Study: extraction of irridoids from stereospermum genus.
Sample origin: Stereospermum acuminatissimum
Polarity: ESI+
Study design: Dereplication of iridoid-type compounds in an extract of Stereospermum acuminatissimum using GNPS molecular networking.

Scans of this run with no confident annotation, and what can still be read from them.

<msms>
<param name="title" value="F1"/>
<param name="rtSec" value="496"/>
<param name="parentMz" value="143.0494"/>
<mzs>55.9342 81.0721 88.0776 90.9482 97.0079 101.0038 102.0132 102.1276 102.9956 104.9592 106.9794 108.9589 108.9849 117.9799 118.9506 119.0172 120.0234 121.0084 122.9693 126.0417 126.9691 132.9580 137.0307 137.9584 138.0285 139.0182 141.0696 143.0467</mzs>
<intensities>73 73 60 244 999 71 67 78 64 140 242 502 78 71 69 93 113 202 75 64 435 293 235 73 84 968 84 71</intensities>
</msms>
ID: Composition C5H12NaOS+; not identified further. Another ion of the same compound would help confirm this. Much of the strong signal is not assigned to this ion.

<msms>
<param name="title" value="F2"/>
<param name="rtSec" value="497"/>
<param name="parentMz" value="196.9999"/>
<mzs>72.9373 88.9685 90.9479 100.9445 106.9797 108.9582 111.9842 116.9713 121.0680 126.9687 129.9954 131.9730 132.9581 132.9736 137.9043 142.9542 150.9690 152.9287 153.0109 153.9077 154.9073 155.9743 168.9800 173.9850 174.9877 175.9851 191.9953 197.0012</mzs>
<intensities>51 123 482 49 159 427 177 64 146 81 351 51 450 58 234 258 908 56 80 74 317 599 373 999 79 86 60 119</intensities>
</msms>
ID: Likely inorganic or metal-containing ion.

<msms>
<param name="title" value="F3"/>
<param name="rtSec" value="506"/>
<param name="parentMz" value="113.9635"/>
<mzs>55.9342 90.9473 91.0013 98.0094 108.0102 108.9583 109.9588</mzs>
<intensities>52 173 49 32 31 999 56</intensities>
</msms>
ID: Likely inorganic or metal-containing ion.

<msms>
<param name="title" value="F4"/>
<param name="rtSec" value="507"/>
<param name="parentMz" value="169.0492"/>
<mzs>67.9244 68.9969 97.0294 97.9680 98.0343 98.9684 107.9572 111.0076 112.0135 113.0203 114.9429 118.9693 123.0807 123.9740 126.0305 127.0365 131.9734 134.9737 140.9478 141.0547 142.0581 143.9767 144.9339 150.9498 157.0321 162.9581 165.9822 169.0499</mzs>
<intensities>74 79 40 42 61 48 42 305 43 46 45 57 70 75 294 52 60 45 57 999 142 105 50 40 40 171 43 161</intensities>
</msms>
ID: C8H9O4+; most likely C8H8O4 as [M+H]+. No structure assigned.
Peak formulas, by exact mass: 68.9969 C3HO2+ (loss of C5H8O2); 97.0294 C5H5O2+ (loss of C3H4O2); 111.0076 C5H3O3+ (loss of C3H6O); 126.0305 C6H6O3+•; 141.0547 C7H9O3+ (loss of CO); 169.0499 C8H9O4+ precursor

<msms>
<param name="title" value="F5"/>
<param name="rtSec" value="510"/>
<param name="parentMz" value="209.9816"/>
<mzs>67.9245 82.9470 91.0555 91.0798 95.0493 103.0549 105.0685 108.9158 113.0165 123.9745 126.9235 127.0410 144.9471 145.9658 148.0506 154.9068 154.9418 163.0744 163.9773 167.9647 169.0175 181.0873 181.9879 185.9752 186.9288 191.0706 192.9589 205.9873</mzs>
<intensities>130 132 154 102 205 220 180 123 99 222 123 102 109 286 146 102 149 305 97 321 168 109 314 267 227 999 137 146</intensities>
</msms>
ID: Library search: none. No confident formula. Mass differences fit CO to 181.9879, CH2O2 + H2O to 145.9658.

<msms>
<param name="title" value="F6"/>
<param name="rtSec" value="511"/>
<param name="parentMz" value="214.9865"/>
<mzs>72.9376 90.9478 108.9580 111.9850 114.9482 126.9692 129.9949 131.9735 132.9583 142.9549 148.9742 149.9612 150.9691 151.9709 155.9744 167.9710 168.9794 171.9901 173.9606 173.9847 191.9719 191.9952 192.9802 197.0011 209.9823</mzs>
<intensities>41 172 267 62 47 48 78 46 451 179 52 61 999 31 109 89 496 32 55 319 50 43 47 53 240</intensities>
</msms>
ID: Likely inorganic or metal-containing ion.

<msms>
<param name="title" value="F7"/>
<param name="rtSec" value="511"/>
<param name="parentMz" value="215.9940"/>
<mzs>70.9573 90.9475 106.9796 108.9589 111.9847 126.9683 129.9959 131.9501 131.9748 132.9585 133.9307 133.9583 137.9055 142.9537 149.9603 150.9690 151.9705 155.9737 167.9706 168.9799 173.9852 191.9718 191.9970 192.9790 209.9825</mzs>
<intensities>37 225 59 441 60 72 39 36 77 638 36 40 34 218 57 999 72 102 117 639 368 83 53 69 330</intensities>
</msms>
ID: Likely inorganic or metal-containing ion.

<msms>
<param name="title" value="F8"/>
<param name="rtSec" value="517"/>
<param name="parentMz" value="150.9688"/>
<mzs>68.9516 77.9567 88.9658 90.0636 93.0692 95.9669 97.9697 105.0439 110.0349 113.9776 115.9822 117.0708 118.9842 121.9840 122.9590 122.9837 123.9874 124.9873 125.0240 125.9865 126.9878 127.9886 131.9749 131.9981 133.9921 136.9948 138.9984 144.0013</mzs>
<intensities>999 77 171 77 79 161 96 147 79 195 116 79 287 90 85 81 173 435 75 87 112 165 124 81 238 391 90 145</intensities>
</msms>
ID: Likely inorganic or metal-containing ion.

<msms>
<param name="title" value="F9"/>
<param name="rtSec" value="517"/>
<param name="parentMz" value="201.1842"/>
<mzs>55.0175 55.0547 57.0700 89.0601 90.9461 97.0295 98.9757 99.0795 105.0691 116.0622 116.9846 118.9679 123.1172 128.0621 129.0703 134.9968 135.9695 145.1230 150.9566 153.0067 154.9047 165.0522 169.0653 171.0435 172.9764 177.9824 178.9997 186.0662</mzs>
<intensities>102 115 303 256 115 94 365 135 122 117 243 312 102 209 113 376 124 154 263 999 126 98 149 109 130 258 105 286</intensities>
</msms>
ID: Ion formula probably C12H25O2+. Much of the strong signal is not assigned to this ion.

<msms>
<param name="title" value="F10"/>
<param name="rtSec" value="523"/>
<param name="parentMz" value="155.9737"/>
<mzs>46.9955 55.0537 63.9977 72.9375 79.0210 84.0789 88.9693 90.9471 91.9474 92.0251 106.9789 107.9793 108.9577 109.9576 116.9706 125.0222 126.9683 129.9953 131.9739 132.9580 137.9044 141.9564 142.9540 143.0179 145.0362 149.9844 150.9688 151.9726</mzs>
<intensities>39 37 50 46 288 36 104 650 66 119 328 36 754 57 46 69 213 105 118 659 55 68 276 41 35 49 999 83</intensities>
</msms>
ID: Likely inorganic or metal-containing ion.

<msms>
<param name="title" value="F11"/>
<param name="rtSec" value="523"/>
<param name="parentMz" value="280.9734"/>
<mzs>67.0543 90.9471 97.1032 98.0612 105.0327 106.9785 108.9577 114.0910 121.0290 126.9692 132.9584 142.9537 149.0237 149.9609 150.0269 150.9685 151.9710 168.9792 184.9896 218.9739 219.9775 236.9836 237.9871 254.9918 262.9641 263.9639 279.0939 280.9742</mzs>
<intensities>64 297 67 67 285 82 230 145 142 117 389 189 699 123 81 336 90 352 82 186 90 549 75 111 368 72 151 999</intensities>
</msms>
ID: Likely inorganic or metal-containing ion.

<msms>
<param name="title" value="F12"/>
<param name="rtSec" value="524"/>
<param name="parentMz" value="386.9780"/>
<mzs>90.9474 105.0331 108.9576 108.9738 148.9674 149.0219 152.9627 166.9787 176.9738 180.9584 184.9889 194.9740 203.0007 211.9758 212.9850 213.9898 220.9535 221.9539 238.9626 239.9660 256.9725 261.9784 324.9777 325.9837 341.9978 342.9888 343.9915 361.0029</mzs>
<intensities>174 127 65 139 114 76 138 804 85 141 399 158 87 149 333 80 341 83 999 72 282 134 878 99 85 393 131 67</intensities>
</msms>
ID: Ion formula probably C17H10Cl2NaO5+.

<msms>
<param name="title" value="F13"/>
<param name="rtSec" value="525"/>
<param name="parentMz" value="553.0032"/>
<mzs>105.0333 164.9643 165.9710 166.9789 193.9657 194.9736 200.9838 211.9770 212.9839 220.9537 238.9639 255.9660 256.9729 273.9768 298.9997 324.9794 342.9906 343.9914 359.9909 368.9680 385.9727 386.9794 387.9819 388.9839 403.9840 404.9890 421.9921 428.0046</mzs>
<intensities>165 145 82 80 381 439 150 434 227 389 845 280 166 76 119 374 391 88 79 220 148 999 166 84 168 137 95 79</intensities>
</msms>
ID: Likely inorganic or metal-containing ion.

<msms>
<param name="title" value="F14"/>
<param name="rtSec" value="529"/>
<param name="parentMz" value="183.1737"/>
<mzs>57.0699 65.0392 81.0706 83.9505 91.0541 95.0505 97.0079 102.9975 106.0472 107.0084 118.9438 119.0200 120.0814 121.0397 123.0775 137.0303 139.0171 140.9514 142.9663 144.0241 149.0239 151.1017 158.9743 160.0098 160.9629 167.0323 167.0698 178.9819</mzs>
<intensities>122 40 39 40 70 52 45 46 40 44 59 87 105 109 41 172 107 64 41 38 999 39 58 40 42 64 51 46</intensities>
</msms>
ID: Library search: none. No confident formula. By mass alone: 57.0699 C4H9+.

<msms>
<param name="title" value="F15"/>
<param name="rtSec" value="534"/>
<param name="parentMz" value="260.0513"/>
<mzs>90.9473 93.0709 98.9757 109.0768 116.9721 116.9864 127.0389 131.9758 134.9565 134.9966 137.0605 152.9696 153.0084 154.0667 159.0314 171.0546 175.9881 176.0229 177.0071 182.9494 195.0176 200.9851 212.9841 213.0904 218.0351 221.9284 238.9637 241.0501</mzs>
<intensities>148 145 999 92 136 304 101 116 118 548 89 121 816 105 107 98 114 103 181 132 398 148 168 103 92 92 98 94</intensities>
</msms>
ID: Ion formula probably C11H11NNaO5+. Another ion of the same compound would help confirm this. Much of the strong signal is not assigned to this ion.

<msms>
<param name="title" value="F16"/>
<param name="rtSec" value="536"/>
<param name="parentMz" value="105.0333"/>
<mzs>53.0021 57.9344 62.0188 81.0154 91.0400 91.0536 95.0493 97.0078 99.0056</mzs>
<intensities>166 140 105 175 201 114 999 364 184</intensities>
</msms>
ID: Composition C7H5O+; not identified further. May be an in-source fragment.

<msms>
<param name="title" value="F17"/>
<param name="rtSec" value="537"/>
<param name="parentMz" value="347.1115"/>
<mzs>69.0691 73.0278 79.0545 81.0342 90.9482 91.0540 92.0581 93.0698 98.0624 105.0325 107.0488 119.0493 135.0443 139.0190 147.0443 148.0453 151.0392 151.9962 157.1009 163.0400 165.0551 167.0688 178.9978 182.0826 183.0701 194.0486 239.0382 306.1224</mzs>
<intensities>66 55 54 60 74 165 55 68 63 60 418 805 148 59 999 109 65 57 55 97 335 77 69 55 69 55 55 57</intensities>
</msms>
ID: C18H19O7+; most likely C18H18O7 as [M+H]+. No structure assigned. Likely class: Cinnamic acids and derivatives.
Peak formulas, by exact mass: 69.0691 C5H9+; 73.0278 C3H5O2+; 79.0545 C6H7+; 81.0342 C5H5O+; 91.0540 C7H7+; 93.0698 C7H9+; 107.0488 C7H7O+; 119.0493 C8H7O+; 135.0443 C8H7O2+; 147.0443 C9H7O2+; 151.0392 C8H7O3+ (loss of C10H12O4); 157.1009 C12H13+ (loss of C6H6O7); 163.0400 C9H7O3+ (loss of C9H12O4); 165.0551 C9H9O3+ (loss of C9H10O4)

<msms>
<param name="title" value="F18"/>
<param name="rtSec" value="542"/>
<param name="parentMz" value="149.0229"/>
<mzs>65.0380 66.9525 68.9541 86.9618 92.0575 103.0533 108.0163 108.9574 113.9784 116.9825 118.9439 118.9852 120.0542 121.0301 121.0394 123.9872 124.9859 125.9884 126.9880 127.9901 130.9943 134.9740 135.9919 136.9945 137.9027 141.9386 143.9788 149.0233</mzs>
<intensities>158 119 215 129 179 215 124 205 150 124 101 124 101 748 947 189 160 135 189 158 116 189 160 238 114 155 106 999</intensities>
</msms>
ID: Ion formula probably C8H5O3+. Much of the strong signal is not assigned to this ion.

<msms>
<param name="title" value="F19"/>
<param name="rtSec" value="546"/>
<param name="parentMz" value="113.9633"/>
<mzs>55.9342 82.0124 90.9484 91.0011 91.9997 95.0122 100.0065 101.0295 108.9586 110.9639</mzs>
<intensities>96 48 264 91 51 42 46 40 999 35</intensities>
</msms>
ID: Likely inorganic or metal-containing ion.
